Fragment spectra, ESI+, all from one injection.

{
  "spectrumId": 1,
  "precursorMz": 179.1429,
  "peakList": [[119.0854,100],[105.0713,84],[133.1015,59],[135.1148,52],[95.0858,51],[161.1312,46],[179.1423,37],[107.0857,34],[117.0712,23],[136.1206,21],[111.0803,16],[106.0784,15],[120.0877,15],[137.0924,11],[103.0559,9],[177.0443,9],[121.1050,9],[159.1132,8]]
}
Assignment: Composition C12H19O+; not identified further. This scan alone may not settle the call. Retention 4.4 min.
Structure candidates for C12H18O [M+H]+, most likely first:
  Propofol, CC(C)c1cccc(C(C)C)c1O: 9%
  3-(6,6-dimethyl-2-bicyclo[3.1.1]hept-2-enyl)propanal, CC1(C)C2CC=C(CCC=O)C1C2: 6%
  1-Adamantyl methyl ketone, CC(=O)C12CC3CC(CC(C3)C1)C2: 5%
  Tricycloekasantal, CC1(CCC=O)C2CC3C(C2)C31C: 4%
  2-(3-methyl-6-prop-1-en-2-ylcyclohex-2-en-1-yl)acetaldehyde, C=C(C)C1CCC(C)=CC1CC=O: 4%
  other: 72%
Peak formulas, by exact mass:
  179.1423 = C12H19O+ (precursor)
  133.1015 = C10H13+ (C2H6O lost)
  119.0854 = C9H11+ (C3H8O lost)
  111.0803 = C7H11O+ (C5H8 lost)
  107.0857 = C8H11+ (C4H8O lost)
  106.0784 = C8H10+•
  95.0858 = C7H11+ (C5H8O lost)

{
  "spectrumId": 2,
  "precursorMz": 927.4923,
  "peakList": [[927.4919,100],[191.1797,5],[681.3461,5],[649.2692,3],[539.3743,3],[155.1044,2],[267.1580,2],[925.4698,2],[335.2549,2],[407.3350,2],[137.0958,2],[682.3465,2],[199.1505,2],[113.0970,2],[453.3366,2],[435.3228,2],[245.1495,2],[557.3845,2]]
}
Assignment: By mass alone: 113.0970 C7H13O+. No formula scored well. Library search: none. Retention 5.7 min.

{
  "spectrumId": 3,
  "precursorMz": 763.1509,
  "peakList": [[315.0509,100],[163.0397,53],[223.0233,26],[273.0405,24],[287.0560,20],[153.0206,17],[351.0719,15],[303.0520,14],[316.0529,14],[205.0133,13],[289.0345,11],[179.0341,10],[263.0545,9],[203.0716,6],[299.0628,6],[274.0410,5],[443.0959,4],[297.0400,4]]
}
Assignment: Tentative composition C37H31O18+. Retention 4.0 min.
Peak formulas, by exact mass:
  443.0959 = C22H19O10+
  351.0719 = C16H15O9+
  315.0509 = C16H11O7+
  299.0628 = C9H15O11+
  297.0400 = C16H9O6+
  289.0345 = C14H9O7+
  287.0560 = C15H11O6+
  273.0405 = C14H9O6+
  263.0545 = C13H11O6+
  223.0233 = C10H7O6+
  179.0341 = C9H7O4+
  163.0397 = C9H7O3+

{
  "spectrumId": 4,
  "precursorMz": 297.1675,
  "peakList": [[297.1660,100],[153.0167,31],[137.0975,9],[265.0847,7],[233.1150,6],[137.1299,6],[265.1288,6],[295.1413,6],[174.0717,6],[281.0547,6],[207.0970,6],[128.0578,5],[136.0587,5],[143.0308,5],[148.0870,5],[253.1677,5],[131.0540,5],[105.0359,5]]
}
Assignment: By mass alone: 148.0870 C8H10N3+. No formula scored well. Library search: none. Retention 4.3 min.

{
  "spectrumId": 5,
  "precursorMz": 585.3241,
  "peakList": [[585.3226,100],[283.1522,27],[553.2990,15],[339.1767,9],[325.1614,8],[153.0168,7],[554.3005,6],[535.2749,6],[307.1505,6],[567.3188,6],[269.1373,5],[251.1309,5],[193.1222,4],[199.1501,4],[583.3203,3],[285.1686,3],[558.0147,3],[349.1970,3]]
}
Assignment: Precursor loses CH4O to 553.2990. No formula scored well. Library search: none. Retention 4.5 min.

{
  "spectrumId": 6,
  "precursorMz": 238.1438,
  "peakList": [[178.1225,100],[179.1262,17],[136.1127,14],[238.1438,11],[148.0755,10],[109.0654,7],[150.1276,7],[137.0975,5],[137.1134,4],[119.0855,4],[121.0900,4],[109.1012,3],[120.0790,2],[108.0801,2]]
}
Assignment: Likely formula C13H19NO3 ([M+H]+, ion C13H20NO3+). Retention 4.6 min.
Peak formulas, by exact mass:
  238.1438 = C13H20NO3+ (precursor)
  178.1225 = C11H16NO+ (C2H4O2 lost)
  150.1276 = C10H16N+ (C3H4O3 lost)
  148.0755 = C9H10NO+ (C4H10O2 lost)
  136.1127 = C9H14N+
  109.0654 = C7H9O+

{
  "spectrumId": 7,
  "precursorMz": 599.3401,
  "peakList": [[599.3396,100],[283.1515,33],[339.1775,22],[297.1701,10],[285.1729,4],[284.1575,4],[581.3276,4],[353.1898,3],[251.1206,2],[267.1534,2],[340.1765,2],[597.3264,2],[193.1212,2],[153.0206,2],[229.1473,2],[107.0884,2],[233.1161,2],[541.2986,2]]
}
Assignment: No formula scored well. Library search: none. Retention 4.8 min.

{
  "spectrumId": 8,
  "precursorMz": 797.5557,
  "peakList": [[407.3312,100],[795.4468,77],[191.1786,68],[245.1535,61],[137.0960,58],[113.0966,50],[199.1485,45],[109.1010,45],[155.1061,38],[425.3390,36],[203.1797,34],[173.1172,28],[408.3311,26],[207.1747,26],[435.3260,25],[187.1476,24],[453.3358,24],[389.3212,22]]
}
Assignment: By mass alone: 113.0966 C7H13O+, 109.1010 C8H13+. No formula scored well. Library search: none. Retention 5.7 min.

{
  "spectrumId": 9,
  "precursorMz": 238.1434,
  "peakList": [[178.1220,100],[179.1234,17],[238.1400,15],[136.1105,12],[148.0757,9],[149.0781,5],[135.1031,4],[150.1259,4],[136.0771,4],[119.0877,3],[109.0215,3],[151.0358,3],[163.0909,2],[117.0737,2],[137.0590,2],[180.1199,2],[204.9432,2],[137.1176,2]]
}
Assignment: Likely formula C13H19NO3 ([M+H]+, ion C13H20NO3+). This scan alone may not settle the call. Retention 4.7 min.
Peak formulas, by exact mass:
  178.1220 = C11H16NO+ (C2H4O2 lost)
  148.0757 = C9H10NO+ (C4H10O2 lost)

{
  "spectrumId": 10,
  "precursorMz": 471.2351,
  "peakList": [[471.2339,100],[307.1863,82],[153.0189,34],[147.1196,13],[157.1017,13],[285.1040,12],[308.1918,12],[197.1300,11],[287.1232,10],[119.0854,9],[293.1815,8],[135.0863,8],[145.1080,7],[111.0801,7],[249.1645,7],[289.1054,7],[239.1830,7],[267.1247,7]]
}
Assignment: By mass alone: 157.1017 C12H13+, 145.1080 C5H13N4O+, 119.0854 C9H11+. No formula scored well. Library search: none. Retention 5.4 min.

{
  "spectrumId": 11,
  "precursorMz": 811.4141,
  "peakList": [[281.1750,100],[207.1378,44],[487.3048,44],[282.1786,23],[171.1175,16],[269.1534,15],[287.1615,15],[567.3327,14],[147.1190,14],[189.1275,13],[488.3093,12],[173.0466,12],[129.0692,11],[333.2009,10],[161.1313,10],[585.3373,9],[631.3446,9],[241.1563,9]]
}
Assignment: By mass alone: 171.1175 C13H15+, 129.0692 C10H9+. No formula scored well. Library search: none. Retention 5.2 min.

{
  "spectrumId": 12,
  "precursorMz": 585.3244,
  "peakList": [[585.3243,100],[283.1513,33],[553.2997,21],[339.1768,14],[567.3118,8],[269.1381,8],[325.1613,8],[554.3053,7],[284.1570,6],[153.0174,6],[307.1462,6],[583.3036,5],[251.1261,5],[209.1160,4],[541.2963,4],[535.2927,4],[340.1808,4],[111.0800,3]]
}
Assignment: Precursor loses CH4O to 553.2997. No formula scored well. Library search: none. Retention 4.5 min.

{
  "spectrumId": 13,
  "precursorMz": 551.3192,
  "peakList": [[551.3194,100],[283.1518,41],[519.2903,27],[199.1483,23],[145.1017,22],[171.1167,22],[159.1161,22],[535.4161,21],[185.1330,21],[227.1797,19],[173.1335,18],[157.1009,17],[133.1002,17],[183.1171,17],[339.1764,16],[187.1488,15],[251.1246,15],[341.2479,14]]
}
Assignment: By mass alone: 173.1335 C13H17+, 171.1167 C13H15+, 157.1009 C12H13+, 145.1017 C11H13+. No formula scored well. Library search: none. Retention 5.7 min.

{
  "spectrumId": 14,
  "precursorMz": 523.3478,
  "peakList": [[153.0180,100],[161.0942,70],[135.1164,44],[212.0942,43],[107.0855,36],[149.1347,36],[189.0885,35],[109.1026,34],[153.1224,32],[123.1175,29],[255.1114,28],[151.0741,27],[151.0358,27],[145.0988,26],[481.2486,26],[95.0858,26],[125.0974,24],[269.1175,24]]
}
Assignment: By mass alone: 135.1164 C10H15+, 123.1175 C9H15+, 107.0855 C8H11+, 95.0858 C7H11+. No formula scored well. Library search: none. Retention 4.0 min.

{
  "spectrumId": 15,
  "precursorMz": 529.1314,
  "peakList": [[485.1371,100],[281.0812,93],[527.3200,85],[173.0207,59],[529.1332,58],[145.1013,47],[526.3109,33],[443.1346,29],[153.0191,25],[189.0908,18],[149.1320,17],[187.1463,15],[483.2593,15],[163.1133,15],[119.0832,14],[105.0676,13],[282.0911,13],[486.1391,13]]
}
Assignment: Tentative composition C24H26NaO12+. Retention 4.1 min.

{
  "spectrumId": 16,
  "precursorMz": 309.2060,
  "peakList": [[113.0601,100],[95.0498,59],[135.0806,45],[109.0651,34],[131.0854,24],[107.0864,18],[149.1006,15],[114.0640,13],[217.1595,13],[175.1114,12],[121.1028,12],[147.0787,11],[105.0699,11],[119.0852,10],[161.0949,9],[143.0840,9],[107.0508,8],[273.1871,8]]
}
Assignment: Composition C18H29O4+; not identified further. This scan alone may not settle the call. Retention 5.0 min.
Peak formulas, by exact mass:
  217.1595 = C15H21O+ (C3H8O3 lost)
  175.1114 = C12H15O+
  135.0806 = C9H11O+
  131.0854 = C10H11+
  119.0852 = C9H11+
  113.0601 = C6H9O2+
  109.0651 = C7H9O+
  107.0864 = C8H11+
  105.0699 = C8H9+
  95.0498 = C6H7O+

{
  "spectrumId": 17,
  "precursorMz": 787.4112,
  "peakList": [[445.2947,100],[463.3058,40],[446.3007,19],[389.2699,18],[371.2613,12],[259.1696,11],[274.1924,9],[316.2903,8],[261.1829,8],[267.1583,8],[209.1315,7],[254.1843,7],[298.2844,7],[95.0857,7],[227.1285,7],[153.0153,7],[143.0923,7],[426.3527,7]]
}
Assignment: Precursor loses C12H20O10 to 463.3058. By mass alone: 143.0923 C5H11N4O+, 95.0857 C7H11+. No formula scored well. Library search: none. Retention 5.3 min.

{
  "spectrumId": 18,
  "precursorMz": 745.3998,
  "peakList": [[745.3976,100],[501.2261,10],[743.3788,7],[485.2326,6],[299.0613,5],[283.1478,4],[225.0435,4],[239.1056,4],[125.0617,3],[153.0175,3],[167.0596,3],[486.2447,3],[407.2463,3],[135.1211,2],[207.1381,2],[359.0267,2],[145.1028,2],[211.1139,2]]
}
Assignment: No formula scored well. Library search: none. Retention 4.8 min.

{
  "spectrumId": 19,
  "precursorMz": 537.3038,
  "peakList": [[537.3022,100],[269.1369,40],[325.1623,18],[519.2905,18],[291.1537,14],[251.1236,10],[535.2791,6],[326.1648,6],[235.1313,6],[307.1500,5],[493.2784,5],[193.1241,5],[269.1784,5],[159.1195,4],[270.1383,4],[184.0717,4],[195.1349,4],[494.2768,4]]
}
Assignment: No formula scored well. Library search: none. Retention 5.1 min.

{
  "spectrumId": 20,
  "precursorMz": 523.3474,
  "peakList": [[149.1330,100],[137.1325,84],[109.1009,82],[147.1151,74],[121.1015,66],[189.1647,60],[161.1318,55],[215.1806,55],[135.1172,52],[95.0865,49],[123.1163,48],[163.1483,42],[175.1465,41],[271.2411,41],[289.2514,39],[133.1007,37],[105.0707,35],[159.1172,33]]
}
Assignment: By mass alone: 163.1483 C12H19+, 159.1172 C12H15+, 149.1330 C11H17+, 137.1325 C10H17+, 135.1172 C10H15+, 133.1007 C10H13+, 123.1163 C9H15+, 121.1015 C9H13+, 109.1009 C8H13+, 105.0707 C8H9+. No formula scored well. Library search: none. Retention 3.9 min.

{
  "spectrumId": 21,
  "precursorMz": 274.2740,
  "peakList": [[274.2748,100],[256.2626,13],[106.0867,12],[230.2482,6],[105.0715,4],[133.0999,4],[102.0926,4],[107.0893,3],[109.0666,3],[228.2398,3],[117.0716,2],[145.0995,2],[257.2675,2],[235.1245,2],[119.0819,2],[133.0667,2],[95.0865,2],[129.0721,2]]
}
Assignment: Composition C16H36NO2+; not identified further. Retention 4.9 min.

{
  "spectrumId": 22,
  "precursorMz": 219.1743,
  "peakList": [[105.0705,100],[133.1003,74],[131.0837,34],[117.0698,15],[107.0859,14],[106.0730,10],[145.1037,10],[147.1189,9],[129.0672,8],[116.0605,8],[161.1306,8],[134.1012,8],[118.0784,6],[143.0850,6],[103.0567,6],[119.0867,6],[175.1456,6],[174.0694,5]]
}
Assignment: Tentative composition C15H23O+. Possibly formed in the source. Retention 3.6 min.
Peak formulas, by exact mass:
  117.0698 = C9H9+
  107.0859 = C8H11+
  105.0705 = C8H9+

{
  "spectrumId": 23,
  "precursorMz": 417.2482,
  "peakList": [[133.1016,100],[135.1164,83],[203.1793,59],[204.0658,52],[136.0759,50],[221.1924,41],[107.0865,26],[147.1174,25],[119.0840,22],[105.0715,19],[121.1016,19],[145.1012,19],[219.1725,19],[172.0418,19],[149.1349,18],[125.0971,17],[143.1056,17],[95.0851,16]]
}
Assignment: Composition C21H37O8+; not identified further. This scan alone may not settle the call. Retention 3.7 min.
Peak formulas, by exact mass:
  203.1793 = C15H23+
  147.1174 = C11H15+
  145.1012 = C11H13+
  135.1164 = C10H15+
  133.1016 = C10H13+
  125.0971 = C8H13O+
  121.1016 = C9H13+
  107.0865 = C8H11+
  95.0851 = C7H11+

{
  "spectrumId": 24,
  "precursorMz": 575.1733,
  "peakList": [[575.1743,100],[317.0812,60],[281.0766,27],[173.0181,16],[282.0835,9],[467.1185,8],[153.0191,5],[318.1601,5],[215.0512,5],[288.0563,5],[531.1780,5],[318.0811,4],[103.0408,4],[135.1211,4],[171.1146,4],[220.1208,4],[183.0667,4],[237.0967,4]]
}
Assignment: Composition C26H32NaO13+; not identified further. This scan alone may not settle the call. Retention 3.7 min.

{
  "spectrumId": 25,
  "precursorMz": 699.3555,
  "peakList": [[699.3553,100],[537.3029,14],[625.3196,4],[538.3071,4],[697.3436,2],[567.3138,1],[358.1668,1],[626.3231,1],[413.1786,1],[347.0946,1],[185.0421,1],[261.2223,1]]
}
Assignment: Tentative composition C33H56NaO14+. Retention 5.5 min.
Peak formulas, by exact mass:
  699.3553 = C33H56NaO14+ (precursor)
  567.3138 = C28H48NaO10+
  537.3029 = C27H46NaO9+
  413.1786 = C18H30NaO9+
  347.0946 = C12H20NaO10+
  261.2223 = C18H29O+
  185.0421 = C6H10NaO5+

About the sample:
Species: Acer (maple)
Acquired on: maXis
This injection: material: maple leaves; extract: dichloromethane-methanol (2:1); method: C18 reversed phase LC, maXis Q-TOF, ESI positive
Dataset: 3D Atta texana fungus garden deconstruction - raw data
Keywords: Atta texana, Fungus-growing Atta texana
